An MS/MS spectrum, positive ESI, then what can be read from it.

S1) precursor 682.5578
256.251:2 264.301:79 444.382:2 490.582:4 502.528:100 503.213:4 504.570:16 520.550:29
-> Ion formula C40H76NO7+; adduct and structure open. This scan alone may not settle the call. RT 48.5 min.

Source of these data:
Organism or sample type: Mus musculus
Mass spectrometer: LTQ Orbitrap Velos
Run details: time: 7 days; material: lung; method: lipidomics LC-MS/MS positive mode, LTQ Orbitrap Velos
Data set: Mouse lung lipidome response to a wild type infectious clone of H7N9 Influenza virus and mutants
